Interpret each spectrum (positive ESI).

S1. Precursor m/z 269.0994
269.0993:100[C11H18NaO6+ (precursor)] 175.0966:52[C8H15O4+] 87.0442:22[C4H7O2+] 151.0390:14[C8H7O3+] 167.0702:11[C9H11O3+] 222.1122:7 193.1068:6[C8H17O5+] 70.0652:3 148.0757:3 81.0702:3[C6H9+] 97.0649:3[C6H9O+] 205.0864:3 201.0432:3 99.0439:3[C5H7O2+] 89.0597:2[C4H9O2+] 93.0699:2[C7H9+] 123.0803:2 136.0619:2
Call: Likely formula C11H18O6 ([M+Na]+, ion C11H18NaO6+). This scan alone may not settle the call. Observed at 0.6 min.

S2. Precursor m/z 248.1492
215.0893:100 102.0551:63[C4H8NO2+] 202.1074:26[C9H16NO4+] 56.0500:19[C3H6N+] 74.0603:17[C3H8NO+] 216.0936:15 173.0484:9 101.0597:9[C5H9O2+] 73.0286:7[C3H5O2+] 151.0753:7[C9H11O2+] 213.0747:7 184.0972:6[C9H14NO3+] 115.0752:6[C6H11O2+] 123.0803:6 99.0438:6[C5H7O2+] 167.1063:4 195.1014:3 201.0439:3
Call: Best ion formula, uncertain: C11H22NO5+. Observed at 0.6 min.

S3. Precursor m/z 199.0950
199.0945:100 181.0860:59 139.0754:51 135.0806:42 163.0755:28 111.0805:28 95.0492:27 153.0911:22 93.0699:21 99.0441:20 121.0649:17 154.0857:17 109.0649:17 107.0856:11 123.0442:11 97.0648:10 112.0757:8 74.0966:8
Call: Low-mass fragments fit 107.0856 C8H11+, 93.0699 C7H9+. Observed at 0.6 min.

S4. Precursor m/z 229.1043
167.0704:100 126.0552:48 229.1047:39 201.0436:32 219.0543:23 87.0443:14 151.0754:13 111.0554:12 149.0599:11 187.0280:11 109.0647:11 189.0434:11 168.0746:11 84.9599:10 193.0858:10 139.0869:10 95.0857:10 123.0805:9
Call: The ion is C9H18NaO5+. This scan alone may not settle the call. Observed at 0.6 min.

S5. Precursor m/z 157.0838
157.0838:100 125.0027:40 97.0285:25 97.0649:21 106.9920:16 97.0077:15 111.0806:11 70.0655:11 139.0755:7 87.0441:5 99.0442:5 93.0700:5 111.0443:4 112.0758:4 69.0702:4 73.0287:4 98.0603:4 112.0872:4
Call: Low-mass fragments fit 87.0441 C4H7O2+. Observed at 0.6 min.

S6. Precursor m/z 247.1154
215.0894:100[C8H16NaO5+] 247.1152:46[C9H20NaO6+ (precursor)] 102.0550:11 216.0929:9 202.1079:6 99.0440:6[C5H7O2+] 184.0967:5 201.0437:5 219.0541:5 167.1069:4 109.0650:4 127.0755:4 95.0492:3 185.1176:3 95.0855:3 155.1066:3 125.0600:3
Call: Best ion formula, uncertain: C9H20NaO6+. This scan alone may not settle the call. Observed at 0.6 min.

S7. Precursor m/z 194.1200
194.1177:100[C11H16NO2+ (precursor)] 135.0441:36[C8H7O2+] 87.0442:29[C4H7O2+] 89.0598:20 58.0656:12[C3H8N+] 59.0496:7[C3H7O+] 135.0806:5 149.0958:4[C10H13O+] 107.0492:4[C7H7O+] 138.0665:4 95.0491:4[C6H7O+] 133.0859:4 136.0474:4 149.0603:3[C9H9O2+] 107.0855:3[C8H11+] 176.1071:3[C11H14NO+] 148.1122:3[C10H14N+] 189.0439:3
Call: Likely formula C11H15NO2 ([M+H]+, ion C11H16NO2+). Observed at 0.6 min.

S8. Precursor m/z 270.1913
175.0967:100[C8H15O4+] 87.0442:49[C4H7O2+] 191.0340:40 167.0703:13 239.0887:12 151.0390:12 193.1070:12[C8H17O5+] 69.0337:12[C4H5O+] 176.1002:11 99.0441:9[C5H7O2+] 253.1058:9 125.0597:9[C7H9O2+] 192.0370:5 201.0441:5 81.0700:5[C6H9+] 95.0488:5[C6H7O+] 151.0751:5 84.9598:4
Call: Best ion formula, uncertain: C11H28NO6+. Observed at 0.7 min.

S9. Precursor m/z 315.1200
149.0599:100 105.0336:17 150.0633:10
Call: Unassigned. Observed at 0.7 min.

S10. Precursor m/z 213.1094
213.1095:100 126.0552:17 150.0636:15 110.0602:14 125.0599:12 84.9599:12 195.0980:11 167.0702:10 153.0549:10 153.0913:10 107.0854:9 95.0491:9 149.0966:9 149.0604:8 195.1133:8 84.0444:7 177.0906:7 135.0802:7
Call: Best ion formula, uncertain: C9H18NaO4+. The call may need more than this one scan. Observed at 0.7 min.

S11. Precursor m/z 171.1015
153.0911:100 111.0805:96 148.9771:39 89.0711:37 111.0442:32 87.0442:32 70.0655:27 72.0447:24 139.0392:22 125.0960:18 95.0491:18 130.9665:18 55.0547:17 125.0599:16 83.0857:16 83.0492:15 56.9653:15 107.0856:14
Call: Precursor loses H2O to 153.0911, C2H6O to 125.0599, C2H4O2 to 111.0805, CH2O2 + H2O to 107.0856. Low-mass fragments fit 107.0856 C8H11+, 87.0442 C4H7O2+, 83.0857 C6H11+, 55.0547 C4H7+. Observed at 0.7 min.

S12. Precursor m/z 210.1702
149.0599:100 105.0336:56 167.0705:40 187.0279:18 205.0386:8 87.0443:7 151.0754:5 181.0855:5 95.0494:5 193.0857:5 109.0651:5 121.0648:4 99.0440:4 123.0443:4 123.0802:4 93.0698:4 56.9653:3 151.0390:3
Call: Best ion formula, uncertain: C9H24NO4+. The call may need more than this one scan. Much of the strong signal is not assigned to this ion. Observed at 0.7 min.

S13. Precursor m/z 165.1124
59.0496:100[C3H7O+] 103.0754:43[C5H11O2+ (piece *CCOCCOC)] 89.0598:20[C4H9O2+] 142.9673:4 60.0530:3 141.9786:3
Call: [M+H]+ of C7H16O4, probably Triethylene glycol monomethyl ether, COCCOCCOCCO. Likely class: Organooxygen compounds. Observed at 0.7 min.
Candidates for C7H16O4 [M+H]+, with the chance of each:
  Triethylene glycol monomethyl ether, COCCOCCOCCO: 74%
  none of these: 26%

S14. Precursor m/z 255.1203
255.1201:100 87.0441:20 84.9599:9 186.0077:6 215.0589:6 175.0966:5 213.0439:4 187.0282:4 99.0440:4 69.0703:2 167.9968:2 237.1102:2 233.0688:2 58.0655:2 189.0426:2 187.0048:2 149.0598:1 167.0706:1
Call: Best ion formula, uncertain: C11H20NaO5+. This scan alone may not settle the call. Observed at 0.7 min.

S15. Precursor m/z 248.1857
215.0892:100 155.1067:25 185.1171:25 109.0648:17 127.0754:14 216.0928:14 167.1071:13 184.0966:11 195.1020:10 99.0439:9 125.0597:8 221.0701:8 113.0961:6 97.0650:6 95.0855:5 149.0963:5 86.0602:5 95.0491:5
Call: Best ion formula, uncertain: C12H26NO4+. Observed at 0.7 min.

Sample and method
Source: Homo sapiens
Instrument: Q Exactive
Sample metadata: time: day 6; method: C18 reverse phase, positive ESI, Q Exactive; material: oral cavity swab; extract: ethanol-water (9:1)
